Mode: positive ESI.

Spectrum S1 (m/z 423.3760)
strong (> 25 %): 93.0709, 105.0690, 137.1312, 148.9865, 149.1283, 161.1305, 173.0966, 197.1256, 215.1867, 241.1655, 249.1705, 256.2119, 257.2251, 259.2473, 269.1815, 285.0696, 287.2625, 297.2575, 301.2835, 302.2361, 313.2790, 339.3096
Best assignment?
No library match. Formula: undetermined. Small ions: 149.1283 C6H17N2O2+. RT 7.1 min.

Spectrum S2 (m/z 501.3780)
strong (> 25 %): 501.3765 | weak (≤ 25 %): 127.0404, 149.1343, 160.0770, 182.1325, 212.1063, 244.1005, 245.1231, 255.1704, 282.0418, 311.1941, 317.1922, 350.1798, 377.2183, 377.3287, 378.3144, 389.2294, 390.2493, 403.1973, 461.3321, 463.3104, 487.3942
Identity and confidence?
Best ion formula, uncertain: C26H54NaO7+. Another ion of the same compound would help confirm this. RT 7.2 min.

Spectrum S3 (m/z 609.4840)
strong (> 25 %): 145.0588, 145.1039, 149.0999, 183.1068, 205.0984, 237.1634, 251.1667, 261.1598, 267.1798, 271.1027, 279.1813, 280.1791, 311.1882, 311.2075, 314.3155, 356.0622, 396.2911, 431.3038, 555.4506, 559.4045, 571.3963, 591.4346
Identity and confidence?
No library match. Formula: undetermined. Losses from the precursor: 3 H2O to 555.4506. RT 7.3 min.

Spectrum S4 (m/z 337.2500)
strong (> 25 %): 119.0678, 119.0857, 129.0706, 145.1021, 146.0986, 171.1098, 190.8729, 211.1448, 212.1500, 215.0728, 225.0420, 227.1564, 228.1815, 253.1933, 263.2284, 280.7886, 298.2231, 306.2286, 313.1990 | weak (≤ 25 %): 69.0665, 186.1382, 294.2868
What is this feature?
Best ion formula, uncertain: C19H33N2O3+. RT 7.3 min.

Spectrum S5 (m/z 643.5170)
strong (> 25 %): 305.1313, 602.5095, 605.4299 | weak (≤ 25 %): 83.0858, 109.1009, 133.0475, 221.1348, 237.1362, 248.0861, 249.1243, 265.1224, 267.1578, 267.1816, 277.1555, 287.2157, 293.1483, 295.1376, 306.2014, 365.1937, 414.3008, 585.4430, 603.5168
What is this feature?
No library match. Formula: undetermined. Small ions: 109.1009 C8H13+, 83.0858 C6H11+. RT 7.2 min.

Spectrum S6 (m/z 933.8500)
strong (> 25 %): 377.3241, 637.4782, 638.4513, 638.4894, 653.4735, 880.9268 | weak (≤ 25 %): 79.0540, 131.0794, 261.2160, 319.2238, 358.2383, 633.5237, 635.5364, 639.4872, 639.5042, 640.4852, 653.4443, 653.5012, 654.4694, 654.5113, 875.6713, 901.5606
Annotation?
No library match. Formula: undetermined. Small ions: 79.0540 C6H7+. RT 7.2 min.

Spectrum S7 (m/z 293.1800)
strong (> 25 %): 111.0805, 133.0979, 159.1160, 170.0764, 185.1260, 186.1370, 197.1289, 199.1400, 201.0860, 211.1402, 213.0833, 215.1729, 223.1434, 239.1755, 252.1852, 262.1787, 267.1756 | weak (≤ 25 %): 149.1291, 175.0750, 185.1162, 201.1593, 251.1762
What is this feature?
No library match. Formula: undetermined. Small ions: 149.1291 C6H17N2O2+. RT 7.2 min.

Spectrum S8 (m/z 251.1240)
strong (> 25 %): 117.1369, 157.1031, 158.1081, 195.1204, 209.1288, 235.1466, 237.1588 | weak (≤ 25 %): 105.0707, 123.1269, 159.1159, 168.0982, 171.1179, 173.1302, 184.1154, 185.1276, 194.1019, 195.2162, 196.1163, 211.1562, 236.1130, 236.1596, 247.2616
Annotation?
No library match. Formula: undetermined. Small ions: 171.1179 C13H15+, 105.0707 C8H9+. RT 7.2 min.

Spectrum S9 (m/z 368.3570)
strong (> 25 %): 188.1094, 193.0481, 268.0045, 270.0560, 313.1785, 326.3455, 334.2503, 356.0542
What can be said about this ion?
Likely siloxane background ion. This scan alone may not settle the call. (p = 0.89). RT 7.1 min.

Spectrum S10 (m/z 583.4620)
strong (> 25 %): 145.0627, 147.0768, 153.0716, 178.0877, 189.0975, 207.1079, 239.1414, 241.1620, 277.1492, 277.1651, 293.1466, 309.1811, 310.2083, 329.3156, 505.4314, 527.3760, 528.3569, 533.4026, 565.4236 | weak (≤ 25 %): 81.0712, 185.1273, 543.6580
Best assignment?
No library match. Formula: undetermined. Small ions: 147.0768 C5H11N2O3+. RT 7.2 min.

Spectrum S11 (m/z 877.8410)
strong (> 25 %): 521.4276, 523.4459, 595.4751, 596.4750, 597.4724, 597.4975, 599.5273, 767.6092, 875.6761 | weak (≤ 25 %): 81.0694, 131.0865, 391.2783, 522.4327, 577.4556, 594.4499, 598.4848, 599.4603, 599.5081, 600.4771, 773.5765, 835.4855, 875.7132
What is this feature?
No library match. Formula: undetermined. Small ions: 131.0865 C10H11+, 81.0694 C6H9+. RT 7.2 min.

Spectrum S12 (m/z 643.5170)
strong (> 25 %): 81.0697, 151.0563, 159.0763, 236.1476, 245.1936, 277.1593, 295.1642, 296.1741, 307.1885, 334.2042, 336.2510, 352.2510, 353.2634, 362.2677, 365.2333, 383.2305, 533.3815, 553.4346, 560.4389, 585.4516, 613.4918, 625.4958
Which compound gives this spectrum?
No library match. Formula: undetermined. Small ions: 159.0763 C6H11N2O3+, 81.0697 C6H9+. RT 7.2 min.

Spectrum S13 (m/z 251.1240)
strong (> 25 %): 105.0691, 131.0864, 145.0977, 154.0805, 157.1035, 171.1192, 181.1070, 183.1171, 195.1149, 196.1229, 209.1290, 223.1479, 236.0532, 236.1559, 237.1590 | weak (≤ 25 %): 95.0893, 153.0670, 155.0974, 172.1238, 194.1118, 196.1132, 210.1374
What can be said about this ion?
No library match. Formula: undetermined. Small ions: 145.0977 C6H13N2O2+, 131.0864 C10H11+. RT 7.2 min.

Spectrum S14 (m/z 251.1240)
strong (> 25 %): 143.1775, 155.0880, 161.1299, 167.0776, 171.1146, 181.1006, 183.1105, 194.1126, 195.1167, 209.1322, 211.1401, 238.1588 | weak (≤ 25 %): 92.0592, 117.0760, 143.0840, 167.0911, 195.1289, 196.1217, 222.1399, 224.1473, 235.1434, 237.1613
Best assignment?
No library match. Formula: undetermined. RT 7.2 min.

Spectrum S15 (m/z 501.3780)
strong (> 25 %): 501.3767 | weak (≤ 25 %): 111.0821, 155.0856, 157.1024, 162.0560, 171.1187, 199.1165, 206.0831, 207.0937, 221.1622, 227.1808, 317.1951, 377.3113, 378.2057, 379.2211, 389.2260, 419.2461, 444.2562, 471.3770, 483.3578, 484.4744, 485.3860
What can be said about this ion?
Best ion formula, uncertain: C26H54NaO7+. Another ion of the same compound would help confirm this. RT 7.2 min.

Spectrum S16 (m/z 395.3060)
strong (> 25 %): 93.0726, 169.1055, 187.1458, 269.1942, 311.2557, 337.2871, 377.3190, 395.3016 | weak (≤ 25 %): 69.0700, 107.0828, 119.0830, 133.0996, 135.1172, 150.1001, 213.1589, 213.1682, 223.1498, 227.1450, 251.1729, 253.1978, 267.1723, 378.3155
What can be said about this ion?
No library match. Formula: undetermined. Small ions: 135.1172 C10H15+, 69.0700 C5H9+. RT 7.2 min.

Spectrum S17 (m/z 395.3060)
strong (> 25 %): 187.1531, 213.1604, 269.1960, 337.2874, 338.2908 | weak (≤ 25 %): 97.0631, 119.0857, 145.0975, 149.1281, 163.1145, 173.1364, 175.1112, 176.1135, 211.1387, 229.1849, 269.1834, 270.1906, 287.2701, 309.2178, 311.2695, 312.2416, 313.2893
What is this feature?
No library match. Formula: undetermined. Small ions: 149.1281 C6H17N2O2+, 145.0975 C6H13N2O2+, 119.0857 C9H11+. RT 7.2 min.

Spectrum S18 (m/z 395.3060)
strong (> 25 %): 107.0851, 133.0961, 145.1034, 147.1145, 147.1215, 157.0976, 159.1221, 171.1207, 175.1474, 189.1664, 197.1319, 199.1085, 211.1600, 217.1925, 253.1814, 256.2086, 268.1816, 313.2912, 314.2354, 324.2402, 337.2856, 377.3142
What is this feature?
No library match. Formula: undetermined. Small ions: 157.0976 C7H13N2O2+, 107.0851 C8H11+. RT 7.2 min.

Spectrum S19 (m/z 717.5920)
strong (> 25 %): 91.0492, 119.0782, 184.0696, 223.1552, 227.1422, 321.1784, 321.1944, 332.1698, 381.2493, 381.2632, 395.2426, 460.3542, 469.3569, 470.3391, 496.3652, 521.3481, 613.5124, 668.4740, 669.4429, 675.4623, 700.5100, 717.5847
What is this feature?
Likely the lipid SM 35:1;O2 (C40H81N2O6P, [M+H]+). RT 7.3 min.

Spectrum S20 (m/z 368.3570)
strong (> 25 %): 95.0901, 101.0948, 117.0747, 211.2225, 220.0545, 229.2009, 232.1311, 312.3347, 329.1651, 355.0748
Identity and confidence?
Likely siloxane background ion. This scan alone may not settle the call. (p = 0.90). RT 7.1 min.

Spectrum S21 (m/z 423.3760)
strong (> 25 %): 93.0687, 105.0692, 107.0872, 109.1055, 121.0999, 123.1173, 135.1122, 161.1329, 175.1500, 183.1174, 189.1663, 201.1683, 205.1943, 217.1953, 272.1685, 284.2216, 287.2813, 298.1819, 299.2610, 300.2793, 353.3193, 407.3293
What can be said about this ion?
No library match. Formula: undetermined. Small ions: 161.1329 C12H17+, 123.1173 C9H15+. RT 7.1 min.

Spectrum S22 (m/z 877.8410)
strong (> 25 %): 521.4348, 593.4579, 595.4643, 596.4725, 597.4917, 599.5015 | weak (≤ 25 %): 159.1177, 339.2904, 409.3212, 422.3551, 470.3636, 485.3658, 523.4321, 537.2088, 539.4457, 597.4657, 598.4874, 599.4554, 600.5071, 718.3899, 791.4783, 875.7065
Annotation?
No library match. Formula: undetermined. Small ions: 159.1177 C12H15+. RT 7.2 min.

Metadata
Mass spectrometer: Xevo TQ MS
Run type: blank
Dataset: L psaliote H35 pure compared on three substrates
Tags: Hyperparasite fungi
Accession: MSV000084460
